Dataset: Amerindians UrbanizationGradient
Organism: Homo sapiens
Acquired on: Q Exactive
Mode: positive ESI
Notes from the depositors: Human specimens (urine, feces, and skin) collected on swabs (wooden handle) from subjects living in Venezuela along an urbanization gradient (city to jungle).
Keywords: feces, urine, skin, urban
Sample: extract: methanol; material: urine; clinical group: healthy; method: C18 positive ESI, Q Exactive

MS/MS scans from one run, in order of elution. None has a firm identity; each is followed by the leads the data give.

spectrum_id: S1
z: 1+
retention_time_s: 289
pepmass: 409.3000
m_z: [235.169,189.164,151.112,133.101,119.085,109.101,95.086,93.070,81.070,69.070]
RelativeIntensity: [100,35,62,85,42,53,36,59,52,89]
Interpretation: By mass alone: 151.112 C10H15O+, 133.101 C10H13+, 119.085 C9H11+, 109.101 C8H13+, 95.086 C7H11+, 93.070 C7H9+, 81.070 C6H9+, 69.070 C5H9+. Candidate ion formulas, none certain: C22H41N4OS+ (100% of fragment height). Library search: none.

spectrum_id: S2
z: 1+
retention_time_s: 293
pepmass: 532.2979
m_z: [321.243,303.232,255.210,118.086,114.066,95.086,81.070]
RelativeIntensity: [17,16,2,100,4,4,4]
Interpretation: By mass alone: 118.086 C5H12NO2+. No confident formula. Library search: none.

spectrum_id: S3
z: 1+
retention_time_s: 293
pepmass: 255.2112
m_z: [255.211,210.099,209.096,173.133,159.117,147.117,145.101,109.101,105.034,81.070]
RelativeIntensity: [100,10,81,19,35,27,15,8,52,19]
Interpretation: Ion formula probably C19H27+.

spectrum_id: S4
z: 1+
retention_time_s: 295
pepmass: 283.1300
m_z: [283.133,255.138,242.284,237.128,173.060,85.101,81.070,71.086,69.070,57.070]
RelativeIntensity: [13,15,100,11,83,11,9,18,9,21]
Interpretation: By mass alone: 85.101 C6H13+, 81.070 C6H9+, 71.086 C5H11+, 69.070 C5H9+, 57.070 C4H9+. No confident formula. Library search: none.

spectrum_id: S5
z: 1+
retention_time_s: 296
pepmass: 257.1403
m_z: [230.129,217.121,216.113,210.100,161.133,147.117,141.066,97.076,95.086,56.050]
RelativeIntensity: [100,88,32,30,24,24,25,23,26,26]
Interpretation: Precursor loses HCN to 230.129. By mass alone: 161.133 C12H17+, 147.117 C11H15+, 97.076 C5H9N2+, 95.086 C7H11+, 56.050 C3H6N+. Candidate ion formulas, none certain: C14H17N4O+ (81% of fragment height). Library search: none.

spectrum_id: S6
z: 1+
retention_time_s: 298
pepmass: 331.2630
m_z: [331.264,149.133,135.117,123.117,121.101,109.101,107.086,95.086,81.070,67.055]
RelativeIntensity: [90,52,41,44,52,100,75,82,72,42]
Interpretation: Likely formula C22H34O2 ([M+H]+, ion C22H35O2+). (p = 0.82)

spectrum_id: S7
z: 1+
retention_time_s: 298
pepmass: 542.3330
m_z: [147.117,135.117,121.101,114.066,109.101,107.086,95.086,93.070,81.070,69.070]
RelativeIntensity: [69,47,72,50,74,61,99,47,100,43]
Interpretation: By mass alone: 147.117 C11H15+, 135.117 C10H15+, 121.101 C9H13+, 109.101 C8H13+, 107.086 C8H11+, 95.086 C7H11+, 93.070 C7H9+, 81.070 C6H9+. Candidate ion formulas, none certain: C28H48NO9+ (91% of fragment height). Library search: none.

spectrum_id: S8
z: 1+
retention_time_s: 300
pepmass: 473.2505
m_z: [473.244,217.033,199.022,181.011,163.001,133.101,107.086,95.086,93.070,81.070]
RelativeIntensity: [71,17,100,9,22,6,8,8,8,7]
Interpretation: By mass alone: 133.101 C10H13+, 107.086 C8H11+, 95.086 C7H11+, 93.070 C7H9+, 81.070 C6H9+. Candidate ion formulas, none certain: C25H38NaO7+ (95% of fragment height). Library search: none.

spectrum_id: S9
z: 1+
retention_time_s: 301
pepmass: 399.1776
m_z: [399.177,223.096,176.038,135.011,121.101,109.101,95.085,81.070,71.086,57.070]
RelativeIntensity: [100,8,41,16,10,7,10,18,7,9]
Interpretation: Ion formula probably C21H28NaO6+. This ion alone may not settle the call. (p = 0.52)

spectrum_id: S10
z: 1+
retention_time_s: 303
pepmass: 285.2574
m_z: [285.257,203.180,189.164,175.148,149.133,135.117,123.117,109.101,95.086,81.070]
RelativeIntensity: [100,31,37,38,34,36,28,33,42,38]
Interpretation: By mass alone: 149.133 C11H17+, 135.117 C10H15+, 123.117 C9H15+, 109.101 C8H13+, 95.086 C7H11+, 81.070 C6H9+. No confident formula. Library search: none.

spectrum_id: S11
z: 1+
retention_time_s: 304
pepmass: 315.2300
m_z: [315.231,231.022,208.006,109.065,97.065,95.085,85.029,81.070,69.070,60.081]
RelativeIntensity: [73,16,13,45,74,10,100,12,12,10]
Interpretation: Ion formula probably C19H32NaO2+. (p = 0.55)

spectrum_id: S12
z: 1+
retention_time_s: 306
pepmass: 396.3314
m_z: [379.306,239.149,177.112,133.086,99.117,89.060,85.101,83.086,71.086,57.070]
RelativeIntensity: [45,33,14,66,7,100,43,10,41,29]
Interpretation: Precursor loses NH3 to 379.306. [M+NH4]+ of C20H42O6; a weak lead is 2-[2-[2-[2-(2-decoxyethoxy)ethoxy]ethoxy]ethoxy]ethanol, CCCCCCCCCCOCCOCCOCCOCCOCCO or something close to it. Likely class: Organooxygen compounds. (p = 0.53).
Possible structures for C20H42O6 [M+NH4]+ (probability): 2-[2-[2-[2-(2-decoxyethoxy)ethoxy]ethoxy]ethoxy]ethanol, CCCCCCCCCCOCCOCCOCCOCCOCCO 0.53; CCCCC(C)CCCCOCCOCCOCCOCCOCCO 0.06; CCCCCCC(C)CCOCCOCCOCCOCCOCCO 0.05; CC(C)CCCCCCCOCCOCCOCCOCCOCCO 0.04; CCCCCC(C)CCCOCCOCCOCCOCCOCCO 0.04; something else 0.28

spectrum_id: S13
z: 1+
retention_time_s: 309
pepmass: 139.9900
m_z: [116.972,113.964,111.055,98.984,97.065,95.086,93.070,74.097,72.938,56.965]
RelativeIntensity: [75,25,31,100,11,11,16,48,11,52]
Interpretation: No confident formula. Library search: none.

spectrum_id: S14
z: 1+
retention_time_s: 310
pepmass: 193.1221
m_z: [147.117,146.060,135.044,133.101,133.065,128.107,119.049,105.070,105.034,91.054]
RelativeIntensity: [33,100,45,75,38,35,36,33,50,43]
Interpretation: Precursor loses CH2O2 to 147.117, C2H4O2 to 133.101. The ion is C12H17O2+. (p = 0.99)

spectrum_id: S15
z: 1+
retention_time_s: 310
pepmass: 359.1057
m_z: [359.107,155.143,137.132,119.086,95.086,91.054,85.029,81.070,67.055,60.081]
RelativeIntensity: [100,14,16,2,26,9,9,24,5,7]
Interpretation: By mass alone: 155.143 C10H19O+, 137.132 C10H17+, 95.086 C7H11+, 91.054 C7H7+, 85.029 C4H5O2+, 81.070 C6H9+, 67.055 C5H7+, 60.081 C3H10N+. Often a marker: 91.054 (benzyl or tropylium), 85.029 (the acylcarnitine marker); isomers are possible. Candidate ion formulas, none certain: C18H19N2O4S+ (88% of fragment height); C12H20N2NaO9+ (86% of fragment height). If right, neutral C18H18N2O4S, [M+H]+. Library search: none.

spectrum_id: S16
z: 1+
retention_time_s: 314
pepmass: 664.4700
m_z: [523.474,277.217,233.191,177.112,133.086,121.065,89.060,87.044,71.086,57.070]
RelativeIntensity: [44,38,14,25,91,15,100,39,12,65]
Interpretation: By mass alone: 121.065 C8H9O+, 89.060 C4H9O2+, 87.044 C4H7O2+, 71.086 C5H11+, 57.070 C4H9+. Often a marker: 89.060 (polyethylene glycol unit); isomers are possible. No confident formula. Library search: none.

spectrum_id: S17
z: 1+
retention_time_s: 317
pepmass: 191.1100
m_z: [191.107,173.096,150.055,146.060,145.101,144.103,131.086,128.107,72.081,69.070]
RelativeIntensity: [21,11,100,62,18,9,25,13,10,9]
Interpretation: By mass alone: 128.107 C7H14NO+, 69.070 C5H9+. No confident formula. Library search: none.

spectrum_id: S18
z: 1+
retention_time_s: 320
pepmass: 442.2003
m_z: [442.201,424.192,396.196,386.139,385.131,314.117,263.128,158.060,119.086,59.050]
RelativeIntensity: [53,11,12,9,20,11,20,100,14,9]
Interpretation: Precursor loses H2O to 424.192, CH2O2 to 396.196. By mass alone: 119.086 C9H11+, 59.050 C3H7O+. Candidate ion formulas, none certain: C28H28NO4+ (97% of fragment height); C20H32N3O6S+ (97% of fragment height). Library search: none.

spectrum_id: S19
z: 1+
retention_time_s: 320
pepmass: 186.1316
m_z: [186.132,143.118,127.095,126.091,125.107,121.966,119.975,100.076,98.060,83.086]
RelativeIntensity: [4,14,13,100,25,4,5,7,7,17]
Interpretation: Ion formula probably C9H17N2O2+. What was isolated is the M+1 isotope of that ion. (p = 0.74)

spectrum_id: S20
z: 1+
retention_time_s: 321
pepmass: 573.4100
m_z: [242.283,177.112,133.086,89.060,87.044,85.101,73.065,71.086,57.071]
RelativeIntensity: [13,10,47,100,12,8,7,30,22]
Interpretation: By mass alone: 89.060 C4H9O2+, 87.044 C4H7O2+, 85.101 C6H13+, 73.065 C4H9O+, 71.086 C5H11+, 57.071 C4H9+. Often a marker: 89.060 (polyethylene glycol unit); isomers are possible. Candidate ion formulas, none certain: C30H57N2O8+ (100% of fragment height). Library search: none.

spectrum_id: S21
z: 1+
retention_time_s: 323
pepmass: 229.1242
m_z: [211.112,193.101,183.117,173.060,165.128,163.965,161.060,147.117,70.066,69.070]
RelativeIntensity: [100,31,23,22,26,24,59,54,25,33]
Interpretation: By mass alone: 165.128 C11H17O+, 147.117 C11H15+, 69.070 C5H9+. No confident formula. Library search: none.

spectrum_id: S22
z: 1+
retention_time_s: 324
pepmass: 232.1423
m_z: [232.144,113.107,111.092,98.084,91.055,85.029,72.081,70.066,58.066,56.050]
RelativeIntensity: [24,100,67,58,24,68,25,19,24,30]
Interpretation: [M+H]+ of C13H17N3O; a weak lead is Aminopyrine, Cc1c(N(C)C)c(=O)n(-c2ccccc2)n1C or something close to it. (p = 0.67).
Possible structures for C13H17N3O [M+H]+ (probability): Aminopyrine, Cc1c(N(C)C)c(=O)n(-c2ccccc2)n1C 0.45; something else 0.55

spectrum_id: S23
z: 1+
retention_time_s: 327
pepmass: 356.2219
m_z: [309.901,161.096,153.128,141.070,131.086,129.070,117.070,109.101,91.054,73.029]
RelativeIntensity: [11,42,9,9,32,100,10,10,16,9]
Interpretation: Ion formula probably C22H30NO3+. (p = 0.72)

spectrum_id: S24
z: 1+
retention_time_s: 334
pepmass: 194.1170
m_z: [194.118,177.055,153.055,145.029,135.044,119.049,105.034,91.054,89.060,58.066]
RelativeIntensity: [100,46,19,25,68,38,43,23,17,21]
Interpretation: Precursor loses C3H9N to 135.044. Ion formula probably C11H16NO2+. (p = 0.57)

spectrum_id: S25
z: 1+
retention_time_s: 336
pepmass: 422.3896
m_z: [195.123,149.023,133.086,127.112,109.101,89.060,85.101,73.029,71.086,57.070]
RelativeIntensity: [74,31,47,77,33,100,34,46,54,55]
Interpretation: By mass alone: 109.101 C8H13+, 89.060 C4H9O2+, 85.101 C6H13+, 73.029 C3H5O2+, 71.086 C5H11+, 57.070 C4H9+. Often a marker: 89.060 (polyethylene glycol unit); isomers are possible. No confident formula. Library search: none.

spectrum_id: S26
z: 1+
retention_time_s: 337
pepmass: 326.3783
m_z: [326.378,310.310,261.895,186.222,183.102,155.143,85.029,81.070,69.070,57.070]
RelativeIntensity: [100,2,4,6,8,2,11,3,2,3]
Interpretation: Ion formula probably C22H48N+.

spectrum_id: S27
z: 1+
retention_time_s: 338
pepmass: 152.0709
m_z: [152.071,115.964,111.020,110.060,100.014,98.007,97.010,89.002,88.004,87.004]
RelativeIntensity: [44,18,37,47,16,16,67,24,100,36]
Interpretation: Precursor loses C2H2O to 110.060. Ion formula probably C8H10NO2+. Some main peaks are unassigned, so the spectrum may be mixed.

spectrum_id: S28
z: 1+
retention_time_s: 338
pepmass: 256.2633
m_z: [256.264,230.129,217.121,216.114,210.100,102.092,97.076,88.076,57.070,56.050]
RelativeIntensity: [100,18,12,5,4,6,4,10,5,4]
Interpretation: The ion is C16H34NO+.

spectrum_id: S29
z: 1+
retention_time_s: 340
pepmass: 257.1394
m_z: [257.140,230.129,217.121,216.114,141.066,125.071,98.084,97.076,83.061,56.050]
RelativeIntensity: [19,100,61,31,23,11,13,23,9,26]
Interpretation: Precursor loses HCN to 230.129. By mass alone: 97.076 C5H9N2+, 83.061 C4H7N2+, 56.050 C3H6N+. Candidate ion formulas, none certain: C14H17N4O+ (80% of fragment height). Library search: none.

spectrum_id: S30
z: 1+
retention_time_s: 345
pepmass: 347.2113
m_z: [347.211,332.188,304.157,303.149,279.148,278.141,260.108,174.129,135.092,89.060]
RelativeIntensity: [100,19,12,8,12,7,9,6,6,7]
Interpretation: Precursor loses C5H8 to 279.148. Ion formula probably C23H27N2O+. (p = 0.70)

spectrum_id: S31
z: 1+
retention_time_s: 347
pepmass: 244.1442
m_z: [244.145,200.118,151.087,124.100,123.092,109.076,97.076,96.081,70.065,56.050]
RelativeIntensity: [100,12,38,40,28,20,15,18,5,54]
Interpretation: Likely formula C14H17N3O ([M+H]+, ion C14H18N3O+). (p = 0.74)

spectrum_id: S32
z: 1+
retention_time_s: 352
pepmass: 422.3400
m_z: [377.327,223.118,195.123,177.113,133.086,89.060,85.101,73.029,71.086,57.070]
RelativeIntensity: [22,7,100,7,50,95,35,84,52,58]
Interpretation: By mass alone: 89.060 C4H9O2+, 85.101 C6H13+, 73.029 C3H5O2+, 71.086 C5H11+, 57.070 C4H9+. Often a marker: 89.060 (polyethylene glycol unit); isomers are possible. No confident formula. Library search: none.

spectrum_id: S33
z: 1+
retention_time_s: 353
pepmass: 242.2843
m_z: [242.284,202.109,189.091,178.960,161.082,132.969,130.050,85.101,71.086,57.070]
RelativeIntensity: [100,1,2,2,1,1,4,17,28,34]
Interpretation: The ion is C16H36N+. Likely class: Organonitrogen compounds. A better scan would help confirm this. (p = 0.98)

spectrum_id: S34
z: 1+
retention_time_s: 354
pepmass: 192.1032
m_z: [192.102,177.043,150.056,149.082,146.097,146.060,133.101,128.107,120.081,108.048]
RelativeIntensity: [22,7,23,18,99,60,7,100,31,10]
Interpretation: Precursor loses C3H6 to 150.056, CH2O2 to 146.097, C2H6O to 146.060. The ion is C11H14NO2+. (p = 1.00)
